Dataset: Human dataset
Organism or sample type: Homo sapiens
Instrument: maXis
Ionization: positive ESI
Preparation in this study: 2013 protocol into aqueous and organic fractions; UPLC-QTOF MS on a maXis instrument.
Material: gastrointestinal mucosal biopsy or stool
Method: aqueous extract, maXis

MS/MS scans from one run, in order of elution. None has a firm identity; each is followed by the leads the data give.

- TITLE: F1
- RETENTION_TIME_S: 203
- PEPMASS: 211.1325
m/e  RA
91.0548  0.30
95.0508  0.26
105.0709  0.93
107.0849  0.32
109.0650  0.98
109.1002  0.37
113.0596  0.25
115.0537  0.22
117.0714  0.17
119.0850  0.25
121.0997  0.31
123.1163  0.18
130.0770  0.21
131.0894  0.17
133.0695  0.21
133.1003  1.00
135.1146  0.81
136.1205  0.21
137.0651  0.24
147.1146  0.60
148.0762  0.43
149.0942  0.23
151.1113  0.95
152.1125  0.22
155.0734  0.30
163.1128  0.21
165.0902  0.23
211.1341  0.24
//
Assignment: Likely formula C12H18O3 ([M+H]+, ion C12H19O3+).

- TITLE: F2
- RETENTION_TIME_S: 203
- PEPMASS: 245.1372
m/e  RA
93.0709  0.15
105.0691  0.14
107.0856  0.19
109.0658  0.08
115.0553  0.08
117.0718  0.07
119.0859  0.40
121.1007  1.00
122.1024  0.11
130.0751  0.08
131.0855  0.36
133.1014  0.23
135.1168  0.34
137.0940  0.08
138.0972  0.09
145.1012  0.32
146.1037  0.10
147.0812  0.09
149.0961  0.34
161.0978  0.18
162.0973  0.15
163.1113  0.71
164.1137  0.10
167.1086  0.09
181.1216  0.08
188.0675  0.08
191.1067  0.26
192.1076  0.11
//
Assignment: Ion formula probably C12H21O5+. Estimated probability 0.65.
Peak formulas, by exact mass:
- 191.1067 C12H15O2+ loss of 3 H2O
- 181.1216 C11H17O2+ loss of CH2O2 + H2O
- 163.1113 C11H15O+ loss of CH6O4
- 149.0961 C10H13O+ loss of C2H8O4
- 147.0812 C10H11O+ loss of C2H10O4
- 145.1012 C11H13+
- 135.1168 C10H15+
- 133.1014 C10H13+
- 131.0855 C10H11+
- 121.1007 C9H13+
- 119.0859 C9H11+
- 107.0856 C8H11+
- 105.0691 C8H9+
- 93.0709 C7H9+

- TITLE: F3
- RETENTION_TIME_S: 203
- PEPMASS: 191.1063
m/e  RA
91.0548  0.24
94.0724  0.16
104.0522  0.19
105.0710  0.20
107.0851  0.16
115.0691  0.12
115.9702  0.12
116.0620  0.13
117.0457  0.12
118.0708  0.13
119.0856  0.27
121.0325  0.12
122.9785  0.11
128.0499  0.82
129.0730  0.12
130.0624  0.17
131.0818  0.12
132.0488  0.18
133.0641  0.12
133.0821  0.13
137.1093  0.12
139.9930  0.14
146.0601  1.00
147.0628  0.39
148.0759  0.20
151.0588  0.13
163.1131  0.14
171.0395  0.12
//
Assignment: Ion formula probably C12H15O2+. Much of the strong signal is not assigned to this ion.

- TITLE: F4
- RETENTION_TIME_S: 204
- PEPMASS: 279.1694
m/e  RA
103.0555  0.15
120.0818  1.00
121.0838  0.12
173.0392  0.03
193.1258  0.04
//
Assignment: The ion is C15H23N2O3+. A better scan would help confirm this.

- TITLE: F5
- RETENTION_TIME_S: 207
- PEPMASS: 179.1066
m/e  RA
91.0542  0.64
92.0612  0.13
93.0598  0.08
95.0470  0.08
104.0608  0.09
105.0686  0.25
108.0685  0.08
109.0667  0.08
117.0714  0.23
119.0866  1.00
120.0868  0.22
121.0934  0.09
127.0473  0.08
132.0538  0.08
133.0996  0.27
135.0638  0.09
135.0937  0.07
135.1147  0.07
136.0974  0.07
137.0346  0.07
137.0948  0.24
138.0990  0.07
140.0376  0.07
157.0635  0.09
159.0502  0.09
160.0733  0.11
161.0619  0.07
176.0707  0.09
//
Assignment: The ion is C11H15O2+. A better scan would help confirm this.

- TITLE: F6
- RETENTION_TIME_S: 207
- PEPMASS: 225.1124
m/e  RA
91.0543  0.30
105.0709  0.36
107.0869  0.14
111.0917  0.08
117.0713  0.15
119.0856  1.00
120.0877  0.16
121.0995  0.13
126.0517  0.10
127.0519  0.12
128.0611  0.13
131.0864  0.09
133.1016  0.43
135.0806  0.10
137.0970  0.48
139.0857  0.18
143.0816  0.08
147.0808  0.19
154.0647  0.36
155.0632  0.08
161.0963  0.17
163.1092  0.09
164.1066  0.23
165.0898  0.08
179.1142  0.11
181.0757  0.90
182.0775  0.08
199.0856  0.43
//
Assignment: Ion formula probably C12H17O4+. Another ion of the same compound would help confirm this.

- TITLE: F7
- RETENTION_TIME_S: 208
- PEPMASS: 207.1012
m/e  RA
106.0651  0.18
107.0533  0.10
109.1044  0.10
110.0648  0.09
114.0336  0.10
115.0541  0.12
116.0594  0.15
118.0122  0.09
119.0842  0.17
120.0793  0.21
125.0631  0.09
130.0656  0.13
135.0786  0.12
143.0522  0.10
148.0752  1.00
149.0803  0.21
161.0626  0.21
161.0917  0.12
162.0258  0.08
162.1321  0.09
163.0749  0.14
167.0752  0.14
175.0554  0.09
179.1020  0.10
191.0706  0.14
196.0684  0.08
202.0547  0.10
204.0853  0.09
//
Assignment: By mass alone: 130.0656 C9H8N+, 115.0541 C9H7+.

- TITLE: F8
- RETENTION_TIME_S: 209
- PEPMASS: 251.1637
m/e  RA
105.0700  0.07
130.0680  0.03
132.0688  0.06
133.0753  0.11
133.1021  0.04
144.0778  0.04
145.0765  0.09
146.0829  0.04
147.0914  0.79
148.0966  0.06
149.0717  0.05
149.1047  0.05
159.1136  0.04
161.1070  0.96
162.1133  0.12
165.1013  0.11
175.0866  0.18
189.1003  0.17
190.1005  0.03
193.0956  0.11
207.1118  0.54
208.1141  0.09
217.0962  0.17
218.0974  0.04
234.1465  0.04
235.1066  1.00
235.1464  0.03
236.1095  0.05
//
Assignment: Ion formula probably C15H23O3+. The call may need more than this one scan. Much of the strong signal is not assigned to this ion.

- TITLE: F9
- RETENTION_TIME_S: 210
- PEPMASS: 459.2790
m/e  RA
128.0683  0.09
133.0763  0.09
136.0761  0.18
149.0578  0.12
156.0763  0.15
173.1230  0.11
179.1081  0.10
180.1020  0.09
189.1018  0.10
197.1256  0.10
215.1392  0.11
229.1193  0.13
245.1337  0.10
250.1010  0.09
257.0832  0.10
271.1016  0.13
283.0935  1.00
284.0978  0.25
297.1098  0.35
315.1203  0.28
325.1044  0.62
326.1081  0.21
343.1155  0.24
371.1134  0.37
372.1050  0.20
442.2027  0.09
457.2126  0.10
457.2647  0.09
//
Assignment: Ion formula probably C20H43O11+. A better scan would help confirm this. Much of the strong signal is not assigned to this ion.

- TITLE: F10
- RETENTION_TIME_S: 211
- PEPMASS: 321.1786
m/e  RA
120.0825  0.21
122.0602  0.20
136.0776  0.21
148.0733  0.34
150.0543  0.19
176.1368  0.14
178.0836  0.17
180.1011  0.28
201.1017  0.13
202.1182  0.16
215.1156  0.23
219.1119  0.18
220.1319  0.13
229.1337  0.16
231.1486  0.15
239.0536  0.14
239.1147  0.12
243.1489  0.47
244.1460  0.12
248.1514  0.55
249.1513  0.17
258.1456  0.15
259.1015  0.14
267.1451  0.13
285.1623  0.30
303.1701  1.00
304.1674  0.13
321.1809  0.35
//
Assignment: Ion formula probably C17H25N2O4+. A better scan would help confirm this. Estimated probability 0.68.
Peak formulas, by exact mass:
- 321.1809 C17H25N2O4+ (precursor)
- 303.1701 C17H23N2O3+ loss of H2O
- 267.1451 C14H21NO4+•
- 248.1514 C14H20N2O2+•
- 244.1460 C16H20O2+•
- 243.1489 C15H19N2O+ loss of C2H6O3
- 239.1147 C12H17NO4+•
- 231.1486 C14H19N2O+ loss of C3H6O3
- 229.1337 C14H17N2O+ loss of C3H8O3
- 220.1319 C13H18NO2+
- 219.1119 C12H15N2O2+
- 201.1017 C12H13N2O+
- 180.1011 C10H14NO2+
- 150.0543 C8H8NO2+
- 122.0602 C7H8NO+

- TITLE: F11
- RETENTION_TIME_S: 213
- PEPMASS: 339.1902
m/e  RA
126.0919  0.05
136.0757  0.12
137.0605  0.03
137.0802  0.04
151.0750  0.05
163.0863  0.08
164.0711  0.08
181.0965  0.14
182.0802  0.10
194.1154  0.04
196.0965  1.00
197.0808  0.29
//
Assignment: Ion formula probably C17H27N2O5+. Another ion of the same compound would help confirm this. Estimated probability 0.53.
Peak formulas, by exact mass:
- 197.0808 C10H13O4+
- 196.0965 C10H14NO3+
- 182.0802 C9H12NO3+
- 181.0965 C9H13N2O2+
- 164.0711 C9H10NO2+
- 163.0863 C9H11N2O+
- 151.0750 C9H11O2+
- 136.0757 C8H10NO+
- 126.0919 C7H12NO+

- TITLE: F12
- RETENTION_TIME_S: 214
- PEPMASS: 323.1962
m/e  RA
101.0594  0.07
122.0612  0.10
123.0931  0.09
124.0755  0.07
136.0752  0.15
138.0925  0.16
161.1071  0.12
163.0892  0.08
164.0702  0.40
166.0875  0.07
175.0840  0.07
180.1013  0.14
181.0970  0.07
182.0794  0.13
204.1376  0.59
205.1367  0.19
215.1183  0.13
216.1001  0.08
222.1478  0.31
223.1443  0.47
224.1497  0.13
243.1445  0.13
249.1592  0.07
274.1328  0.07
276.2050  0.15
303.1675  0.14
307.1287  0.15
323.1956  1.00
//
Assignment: Ion formula probably C17H27N2O4+. The call may need more than this one scan. Estimated probability 0.72.
Peak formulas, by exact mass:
- 323.1956 C17H27N2O4+ (precursor)
- 249.1592 C14H21N2O2+ loss of C3H6O2
- 223.1443 C12H19N2O2+
- 222.1478 C13H20NO2+
- 204.1376 C13H18NO+
- 181.0970 C9H13N2O2+
- 180.1013 C10H14NO2+
- 164.0702 C9H10NO2+
- 161.1071 C10H13N2+
- 136.0752 C8H10NO+
- 124.0755 C7H10NO+
- 101.0594 C5H9O2+

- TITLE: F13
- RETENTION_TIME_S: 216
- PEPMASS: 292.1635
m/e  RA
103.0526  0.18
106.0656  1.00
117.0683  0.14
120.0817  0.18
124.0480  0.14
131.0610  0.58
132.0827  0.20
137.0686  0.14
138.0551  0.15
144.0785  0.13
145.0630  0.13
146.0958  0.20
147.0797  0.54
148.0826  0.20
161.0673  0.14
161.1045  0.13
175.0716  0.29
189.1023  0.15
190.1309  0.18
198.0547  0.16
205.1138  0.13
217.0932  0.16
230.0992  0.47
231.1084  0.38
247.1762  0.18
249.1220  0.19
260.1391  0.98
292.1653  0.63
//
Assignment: Precursor loses CH4O to 260.1391. By mass alone: 146.0958 C10H12N+, 120.0817 C8H10N+, 106.0656 C7H8N+.

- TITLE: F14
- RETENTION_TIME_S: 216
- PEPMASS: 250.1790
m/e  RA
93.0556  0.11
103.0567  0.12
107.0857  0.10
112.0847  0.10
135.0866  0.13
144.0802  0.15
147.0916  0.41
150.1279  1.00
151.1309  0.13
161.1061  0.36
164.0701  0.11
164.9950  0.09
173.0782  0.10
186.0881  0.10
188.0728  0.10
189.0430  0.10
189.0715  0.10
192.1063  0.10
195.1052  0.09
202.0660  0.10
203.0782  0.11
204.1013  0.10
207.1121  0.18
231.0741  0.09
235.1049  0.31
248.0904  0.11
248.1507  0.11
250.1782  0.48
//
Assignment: Ion formula probably C15H24NO2+. Much of the strong signal is not assigned to this ion.

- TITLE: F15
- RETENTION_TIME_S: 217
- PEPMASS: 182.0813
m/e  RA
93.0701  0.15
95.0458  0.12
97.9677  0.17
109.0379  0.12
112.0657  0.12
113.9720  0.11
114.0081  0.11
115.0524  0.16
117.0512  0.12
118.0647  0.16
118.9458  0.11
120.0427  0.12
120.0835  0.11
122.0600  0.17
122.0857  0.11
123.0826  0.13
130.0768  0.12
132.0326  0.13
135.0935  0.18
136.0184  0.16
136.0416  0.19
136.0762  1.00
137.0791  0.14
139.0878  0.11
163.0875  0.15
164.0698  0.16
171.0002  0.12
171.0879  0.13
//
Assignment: Likely formula C9H11NO3 ([M+H]+, ion C9H12NO3+). Much of the strong signal is not assigned to this ion.

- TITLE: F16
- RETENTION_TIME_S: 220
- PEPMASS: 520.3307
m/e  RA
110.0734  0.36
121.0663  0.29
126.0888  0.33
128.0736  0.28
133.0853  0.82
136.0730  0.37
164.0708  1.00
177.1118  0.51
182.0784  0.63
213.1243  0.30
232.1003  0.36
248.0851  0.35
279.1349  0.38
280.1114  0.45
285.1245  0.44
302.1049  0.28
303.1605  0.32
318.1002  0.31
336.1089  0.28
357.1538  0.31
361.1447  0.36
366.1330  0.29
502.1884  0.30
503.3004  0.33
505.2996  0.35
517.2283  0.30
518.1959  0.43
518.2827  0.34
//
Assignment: Ion formula probably C22H50NO12+. Much of the strong signal is not assigned to this ion.

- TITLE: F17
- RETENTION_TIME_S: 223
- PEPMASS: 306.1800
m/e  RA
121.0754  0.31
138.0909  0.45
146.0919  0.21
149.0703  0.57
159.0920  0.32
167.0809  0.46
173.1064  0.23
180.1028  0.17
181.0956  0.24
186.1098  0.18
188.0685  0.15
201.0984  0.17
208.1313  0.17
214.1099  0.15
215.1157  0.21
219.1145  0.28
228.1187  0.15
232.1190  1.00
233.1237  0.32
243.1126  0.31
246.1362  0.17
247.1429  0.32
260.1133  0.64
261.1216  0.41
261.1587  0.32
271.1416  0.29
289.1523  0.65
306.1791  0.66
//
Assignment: Ion formula probably C16H24N3O3+. A better scan would help confirm this. Estimated probability 0.84.
Peak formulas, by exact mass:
- 306.1791 C16H24N3O3+ (precursor)
- 261.1587 C15H21N2O2+ loss of CH3NO
- 261.1216 C14H17N2O3+ loss of C2H7N
- 247.1429 C14H19N2O2+ loss of C2H5NO
- 246.1362 C14H18N2O2+•
- 243.1126 C14H15N2O2+ loss of C2H9NO
- 232.1190 C13H16N2O2+•
- 214.1099 C13H14N2O+•
- 180.1028 C10H14NO2+
- 173.1064 C11H13N2+
- 167.0809 C8H11N2O2+
- 159.0920 C10H11N2+
- 149.0703 C8H9N2O+
- 146.0919 C5H12N3O2+
- 138.0909 C8H12NO+
- 121.0754 C7H9N2+
Ranked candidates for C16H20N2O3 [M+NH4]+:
- 2-[2-[2-(2-aminophenoxy)ethoxy]ethoxy]aniline, Nc1ccccc1OCCOCCOc1ccccc1N (10%)
- not listed (90%)

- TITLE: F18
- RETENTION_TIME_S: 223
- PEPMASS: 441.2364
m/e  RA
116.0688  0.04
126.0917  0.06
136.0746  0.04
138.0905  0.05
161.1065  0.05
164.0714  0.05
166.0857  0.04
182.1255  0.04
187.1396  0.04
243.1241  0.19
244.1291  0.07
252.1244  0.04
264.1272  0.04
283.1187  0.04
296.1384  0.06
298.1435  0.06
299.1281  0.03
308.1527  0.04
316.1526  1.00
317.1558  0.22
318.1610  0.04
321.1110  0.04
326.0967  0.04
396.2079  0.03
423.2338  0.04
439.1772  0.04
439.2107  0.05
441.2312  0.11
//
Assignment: Ion formula probably C25H33N2O5+. Estimated probability 0.68.
Peak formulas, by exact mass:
- 316.1526 C18H22NO4+
- 298.1435 C18H20NO3+
- 243.1241 C12H19O5+
- 166.0857 C9H12NO2+
- 164.0714 C9H10NO2+
- 161.1065 C10H13N2+
- 138.0905 C8H12NO+
- 136.0746 C8H10NO+
- 126.0917 C7H12NO+

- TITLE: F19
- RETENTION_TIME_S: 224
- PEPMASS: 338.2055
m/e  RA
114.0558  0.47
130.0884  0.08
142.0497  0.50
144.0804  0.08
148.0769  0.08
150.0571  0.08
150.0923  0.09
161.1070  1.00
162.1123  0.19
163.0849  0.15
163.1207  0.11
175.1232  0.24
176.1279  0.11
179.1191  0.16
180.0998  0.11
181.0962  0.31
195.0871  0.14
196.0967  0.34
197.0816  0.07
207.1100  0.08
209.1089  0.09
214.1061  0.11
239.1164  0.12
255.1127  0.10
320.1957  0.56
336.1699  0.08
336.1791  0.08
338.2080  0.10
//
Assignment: Precursor loses H2O to 320.1957. Formula candidates: C17H28N3O4+ 0.64. Top candidate: [M+H]+ of C17H27N3O4. If C17H28N3O4+: peaks explained: 320.1957 C17H26N3O3+, 239.1164 C15H15N2O+, 214.1061 C10H16NO4+, 197.0816 C10H13O4+, 196.0967 C10H14NO3+, 181.0962 C9H13N2O2+, 175.1232 C11H15N2+, 161.1070 C10H13N2+, 150.0923 C9H12NO+, 144.0804 C10H10N+, 142.0497 C6H8NO3+, 114.0558 C5H8NO2+.
